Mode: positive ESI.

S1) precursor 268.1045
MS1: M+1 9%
268.105  0.119 [C10H14N5O4+ (precursor)]; 253.881  0.054; 216.120  0.060; 197.892  0.031; 136.062  1.000 [C5H6N5+ protonated adenine]; 110.071  0.031
Which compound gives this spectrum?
Likely Adenosine, Nc1ncnc2c1ncn2C1OC(CO)C(O)C1O (C10H13N5O4, [M+H]+). Class: Purine nucleosides. Retention time: 1.9 min. CE 40.
Chance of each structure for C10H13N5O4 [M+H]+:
- Adenosine, Nc1ncnc2c1ncn2C1OC(CO)C(O)C1O (0.77)
- none of these (0.23)

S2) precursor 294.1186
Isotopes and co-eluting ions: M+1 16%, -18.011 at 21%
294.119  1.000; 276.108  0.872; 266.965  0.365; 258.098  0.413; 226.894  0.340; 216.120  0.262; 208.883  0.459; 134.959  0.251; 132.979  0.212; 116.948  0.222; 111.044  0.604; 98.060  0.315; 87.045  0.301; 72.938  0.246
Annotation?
Tentative composition C11H20NO8+. This scan alone may not settle the call. Some main peaks are unassigned, so the spectrum may be mixed. Retention time: 2.0 min. CE 40.

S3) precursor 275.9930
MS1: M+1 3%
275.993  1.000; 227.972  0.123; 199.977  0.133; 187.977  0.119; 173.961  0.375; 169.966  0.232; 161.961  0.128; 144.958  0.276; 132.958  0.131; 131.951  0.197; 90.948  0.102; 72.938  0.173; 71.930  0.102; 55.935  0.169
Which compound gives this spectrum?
Reads as inorganic or metal-containing ion. Retention time: 2.0 min. CE 40.

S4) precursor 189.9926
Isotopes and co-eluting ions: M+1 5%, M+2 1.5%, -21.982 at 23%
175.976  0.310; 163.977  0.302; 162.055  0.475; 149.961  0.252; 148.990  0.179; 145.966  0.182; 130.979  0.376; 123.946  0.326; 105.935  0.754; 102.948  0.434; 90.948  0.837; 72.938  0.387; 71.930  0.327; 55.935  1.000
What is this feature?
Reads as inorganic or metal-containing ion. Retention time: 2.0 min. CE 40.

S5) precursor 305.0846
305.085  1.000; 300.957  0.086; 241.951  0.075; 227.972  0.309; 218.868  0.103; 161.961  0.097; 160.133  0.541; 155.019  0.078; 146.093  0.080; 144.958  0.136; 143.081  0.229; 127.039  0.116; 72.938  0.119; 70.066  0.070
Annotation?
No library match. Formula: undetermined. By mass alone: 146.093 C5H12N3O2+, 143.081 C6H11N2O2+, 70.066 C4H8N+. The spectrum may be mixed. Retention time: 2.0 min. CE 40.

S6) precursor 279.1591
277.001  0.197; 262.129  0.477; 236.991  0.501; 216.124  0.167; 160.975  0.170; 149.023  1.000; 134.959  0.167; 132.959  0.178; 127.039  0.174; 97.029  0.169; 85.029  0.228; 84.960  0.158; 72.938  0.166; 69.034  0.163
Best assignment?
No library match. Formula: undetermined. By mass alone: 127.039 C6H7O3+, 97.029 C5H5O2+, 85.029 C4H5O2+, 69.034 C4H5O+. The spectrum may be mixed. Retention time: 2.0 min. CE 40.

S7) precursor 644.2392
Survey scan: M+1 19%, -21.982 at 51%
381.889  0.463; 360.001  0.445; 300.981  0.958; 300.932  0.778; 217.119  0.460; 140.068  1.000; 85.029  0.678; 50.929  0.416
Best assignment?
Tentative composition C25H42NO18+. This scan alone may not settle the call. Retention time: 2.0 min. CE 40.

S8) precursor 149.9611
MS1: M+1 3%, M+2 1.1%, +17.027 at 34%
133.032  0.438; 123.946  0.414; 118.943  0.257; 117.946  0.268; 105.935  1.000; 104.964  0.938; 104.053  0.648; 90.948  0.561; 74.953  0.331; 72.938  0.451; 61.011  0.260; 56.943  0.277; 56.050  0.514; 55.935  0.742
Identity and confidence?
Reads as inorganic or metal-containing ion. Retention time: 2.0 min. CE 40.

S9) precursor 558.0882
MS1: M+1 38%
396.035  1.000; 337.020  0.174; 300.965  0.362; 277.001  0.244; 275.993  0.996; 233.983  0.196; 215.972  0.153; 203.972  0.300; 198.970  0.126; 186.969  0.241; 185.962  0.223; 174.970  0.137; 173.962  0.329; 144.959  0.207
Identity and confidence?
Reads as inorganic or metal-containing ion. This scan alone may not settle the call. Retention time: 2.0 min. CE 40.

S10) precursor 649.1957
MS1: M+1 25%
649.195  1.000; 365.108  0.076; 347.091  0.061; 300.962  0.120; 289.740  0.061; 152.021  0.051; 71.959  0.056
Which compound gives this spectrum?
The ion is C25H38NaO18+. This scan alone may not settle the call. Retention time: 2.0 min. CE 40.

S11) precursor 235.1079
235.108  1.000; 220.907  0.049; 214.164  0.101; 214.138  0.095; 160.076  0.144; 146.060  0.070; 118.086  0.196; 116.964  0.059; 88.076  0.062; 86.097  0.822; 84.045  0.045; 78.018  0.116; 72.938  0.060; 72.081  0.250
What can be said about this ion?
Tentative composition C12H15N2O3+. The spectrum may be mixed. Retention time: 2.0 min. CE 40.

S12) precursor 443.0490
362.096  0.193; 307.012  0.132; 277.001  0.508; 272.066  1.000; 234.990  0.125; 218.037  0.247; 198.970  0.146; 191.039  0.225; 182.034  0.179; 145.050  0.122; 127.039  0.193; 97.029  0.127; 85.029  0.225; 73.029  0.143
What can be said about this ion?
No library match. Formula: undetermined. By mass alone: 97.029 C5H5O2+, 85.029 C4H5O2+, 73.029 C3H5O2+. The spectrum may be mixed. Retention time: 2.0 min. CE 40.

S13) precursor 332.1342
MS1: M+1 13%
332.133  0.775 [C14H22NO8+ (precursor)]; 314.124  0.197 [C14H20NO7+ loss of H2O]; 220.756  0.058; 170.081  0.574 [C8H12NO3+]; 153.074  0.053; 152.071  1.000 [C8H10NO2+]; 136.075  0.068 [C8H10NO+]; 136.062  0.394 [C4H10NO4+]; 134.060  0.236 [C8H8NO+]; 124.075  0.082 [C7H10NO+]; 123.056  0.360; 108.081  0.447 [C7H10N+]; 97.029  0.095 [C5H5O2+]; 85.029  0.059 [C4H5O2+]
What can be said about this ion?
Tentatively Pyridoxine + O-Hex, Cc1ncc(COC2OC(CO)C(O)C(O)C2O)c(CO)c1O or a related isomer (C14H21NO8, [M+H]+). Retention time: 2.0 min. CE 40.
Chance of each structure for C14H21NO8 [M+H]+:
- Pyridoxine + O-Hex, Cc1ncc(COC2OC(CO)C(O)C(O)C2O)c(CO)c1O (0.23)
- Cc1ncc(COCC2OC(O)C(O)C(O)C2O)c(CO)c1O (0.06)
- Cc1ncc(COC2(CO)OC(CO)C(O)C2O)c(CO)c1O (0.04)
- none of these (0.67)

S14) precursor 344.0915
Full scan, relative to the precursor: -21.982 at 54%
344.091  1.000 [C13H18N3O6S+ (precursor)]; 326.081  0.212 [C13H16N3O5S+ loss of H2O]; 280.077  0.106 [C12H14N3O3S+ loss of CH2O2 + H2O]; 269.060  0.151 [C11H13N2O4S+ loss of C2H5NO2]; 241.065  0.110 [C10H13N2O3S+]; 225.071  0.132 [C10H13N2O2S+]; 197.039  0.138 [C8H9N2O2S+]; 182.082  0.126 [C9H12NO3+]; 165.066  0.072 [C8H9N2O2+]; 153.066  0.076 [C7H9N2O2+]; 136.076  0.064 [C8H10NO+]; 127.039  0.107 [C6H7O3+]; 85.029  0.126 [C4H5O2+]; 76.022  0.059 [C2H6NS+]
What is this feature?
Tentative composition C13H18N3O6S+. This scan alone may not settle the call. Retention time: 2.0 min. CE 40.

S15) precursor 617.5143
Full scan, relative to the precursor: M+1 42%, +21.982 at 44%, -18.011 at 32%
617.514  1.000 [C39H69O5+ (precursor)]; 300.963  0.535; 95.086  0.311 [C7H11+]; 83.097  0.169; 81.071  0.230 [C6H9+]; 79.055  0.168 [C6H7+]; 67.055  0.274 [C5H7+]; 66.016  0.174
What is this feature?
Tentative composition C39H69O5+. Retention time: 2.0 min. CE 40.

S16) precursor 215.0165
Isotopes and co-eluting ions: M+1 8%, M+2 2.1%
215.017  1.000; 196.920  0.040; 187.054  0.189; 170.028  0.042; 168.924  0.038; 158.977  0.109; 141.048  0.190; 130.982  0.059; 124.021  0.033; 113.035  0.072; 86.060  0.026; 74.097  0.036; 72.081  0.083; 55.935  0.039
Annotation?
The ion is C6H8NaO7+. This scan alone may not settle the call. Retention time: 2.0 min. CE 40.

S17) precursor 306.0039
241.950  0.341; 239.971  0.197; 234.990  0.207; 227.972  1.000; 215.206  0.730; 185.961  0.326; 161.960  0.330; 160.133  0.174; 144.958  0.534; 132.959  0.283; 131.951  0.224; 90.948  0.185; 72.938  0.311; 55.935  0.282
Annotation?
Reads as inorganic or metal-containing ion. Retention time: 2.0 min. CE 40.

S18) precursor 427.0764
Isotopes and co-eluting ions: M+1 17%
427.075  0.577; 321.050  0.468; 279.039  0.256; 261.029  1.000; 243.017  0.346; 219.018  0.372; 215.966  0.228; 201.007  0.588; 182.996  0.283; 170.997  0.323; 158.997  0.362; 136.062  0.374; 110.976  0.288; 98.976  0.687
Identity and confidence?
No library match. Formula: undetermined. By mass alone: 136.062 C5H6N5+. Retention time: 2.0 min. CE 40.

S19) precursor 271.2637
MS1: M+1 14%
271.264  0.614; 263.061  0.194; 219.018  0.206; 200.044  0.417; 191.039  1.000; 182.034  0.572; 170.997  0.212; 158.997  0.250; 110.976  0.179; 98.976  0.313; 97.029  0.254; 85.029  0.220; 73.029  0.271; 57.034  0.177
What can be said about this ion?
Tentative composition C17H35O2+. This scan alone may not settle the call. Some main peaks are unassigned, so the spectrum may be mixed. Retention time: 2.0 min. CE 40.

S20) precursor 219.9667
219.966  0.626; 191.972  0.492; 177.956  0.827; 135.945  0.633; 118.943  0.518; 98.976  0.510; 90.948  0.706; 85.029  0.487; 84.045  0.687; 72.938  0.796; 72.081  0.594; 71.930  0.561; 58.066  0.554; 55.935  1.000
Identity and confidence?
Reads as inorganic or metal-containing ion. The spectrum may be mixed. Retention time: 2.0 min. CE 40.

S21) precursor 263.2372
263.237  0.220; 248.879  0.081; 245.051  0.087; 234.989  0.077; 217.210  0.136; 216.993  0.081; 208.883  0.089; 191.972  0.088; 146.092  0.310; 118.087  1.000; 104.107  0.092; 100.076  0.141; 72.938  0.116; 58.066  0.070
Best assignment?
Tentative composition C18H31O+. Some main peaks are unassigned, so the spectrum may be mixed. The spectrum may be mixed. Retention time: 2.0 min. CE 40.

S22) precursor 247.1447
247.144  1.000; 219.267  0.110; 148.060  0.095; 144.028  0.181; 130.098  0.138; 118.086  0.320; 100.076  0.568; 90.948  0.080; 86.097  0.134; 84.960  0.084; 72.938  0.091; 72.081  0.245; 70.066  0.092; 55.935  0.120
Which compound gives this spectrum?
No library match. Ranked ion formulas (unconfirmed): C14H19N2O2+, score 0.19. By mass alone: 100.076 C5H10NO+, 86.097 C5H12N+, 72.081 C4H10N+, 70.066 C4H8N+. The spectrum may be mixed. Retention time: 2.0 min. CE 40.

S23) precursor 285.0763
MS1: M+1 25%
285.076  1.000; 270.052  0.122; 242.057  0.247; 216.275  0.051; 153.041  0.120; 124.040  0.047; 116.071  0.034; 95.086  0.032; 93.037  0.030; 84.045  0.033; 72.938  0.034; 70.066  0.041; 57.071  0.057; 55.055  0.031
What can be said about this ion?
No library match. Formula: undetermined. By mass alone: 124.040 C6H6NO2+, 116.071 C5H10NO2+, 84.045 C4H6NO+, 70.066 C4H8N+, 57.071 C4H9+, 55.055 C4H7+. Retention time: 2.0 min. CE 40.

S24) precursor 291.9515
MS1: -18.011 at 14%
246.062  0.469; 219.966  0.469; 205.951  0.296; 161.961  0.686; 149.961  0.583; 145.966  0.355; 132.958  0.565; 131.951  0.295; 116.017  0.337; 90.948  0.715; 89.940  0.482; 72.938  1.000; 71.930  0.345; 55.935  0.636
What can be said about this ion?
Reads as inorganic or metal-containing ion. Retention time: 2.0 min. CE 40.

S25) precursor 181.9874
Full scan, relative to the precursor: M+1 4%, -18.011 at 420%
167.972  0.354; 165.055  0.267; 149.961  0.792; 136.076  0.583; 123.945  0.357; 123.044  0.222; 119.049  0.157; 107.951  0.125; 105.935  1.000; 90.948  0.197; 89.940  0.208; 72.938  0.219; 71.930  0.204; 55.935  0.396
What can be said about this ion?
Reads as inorganic or metal-containing ion. Retention time: 2.0 min. CE 40.

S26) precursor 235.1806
235.180  0.359 [C14H23N2O+ (precursor)]; 216.990  0.062; 216.962  0.058; 160.076  0.185; 146.060  0.067; 118.086  0.276; 116.964  0.067; 88.076  0.068 [C4H10NO+]; 86.097  1.000 [C5H12N+]; 84.045  0.064 [C4H6NO+]; 78.018  0.173; 72.938  0.064; 72.081  0.305 [C4H10N+]; 58.066  0.052 [C3H8N+]
Which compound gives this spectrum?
Likely formula C14H22N2O ([M+H]+, ion C14H23N2O+). Class: Carboxylic acids and derivatives. The spectrum may be mixed. Retention time: 2.0 min. CE 40.

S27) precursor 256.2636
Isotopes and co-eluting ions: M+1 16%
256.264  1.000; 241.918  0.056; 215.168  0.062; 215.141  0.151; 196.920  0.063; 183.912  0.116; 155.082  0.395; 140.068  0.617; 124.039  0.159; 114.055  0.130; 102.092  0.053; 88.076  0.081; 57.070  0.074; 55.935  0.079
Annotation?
Tentative composition C16H34NO+. The call may need more than this one scan. Some main peaks are unassigned, so the spectrum may be mixed. Retention time: 2.0 min. CE 40.

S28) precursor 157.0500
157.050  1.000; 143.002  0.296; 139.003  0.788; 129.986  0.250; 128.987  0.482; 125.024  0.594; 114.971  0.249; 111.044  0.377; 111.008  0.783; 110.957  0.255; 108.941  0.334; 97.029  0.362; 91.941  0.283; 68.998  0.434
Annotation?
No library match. Formula: undetermined. Precursor loses CH4O to 125.024, CH2O2 to 111.044, C2H6O to 111.008, C2H4O2 to 97.029. By mass alone: 125.024 C6H5O3+, 111.044 C6H7O2+, 111.008 C5H3O3+, 97.029 C5H5O2+. The spectrum may be mixed. Retention time: 2.0 min. CE 40.

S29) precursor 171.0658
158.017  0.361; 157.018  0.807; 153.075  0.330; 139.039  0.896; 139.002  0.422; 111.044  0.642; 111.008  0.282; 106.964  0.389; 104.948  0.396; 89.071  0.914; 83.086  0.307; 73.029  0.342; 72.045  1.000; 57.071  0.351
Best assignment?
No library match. Formula: undetermined. Precursor loses CH4O to 139.039, C2H4O2 to 111.044. By mass alone: 111.044 C6H7O2+, 111.008 C5H3O3+, 89.071 C3H9N2O+, 83.086 C6H11+, 73.029 C3H5O2+, 57.071 C4H9+. The spectrum may be mixed. Retention time: 2.0 min. CE 40.

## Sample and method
Organism: Triticum aestivum
MS platform: Thermo Q Exactive HF-X Orbitrap
Material: grain
Strain: Zhengmai 7698
Extract: 80% methanol
Method: positive polarity, C18
Run details: chromatography: Reversed phase; Thermo Hypersil GOLD C18 (100 x 2.1mm, 1.9um); cultivar: ZM7698
Title: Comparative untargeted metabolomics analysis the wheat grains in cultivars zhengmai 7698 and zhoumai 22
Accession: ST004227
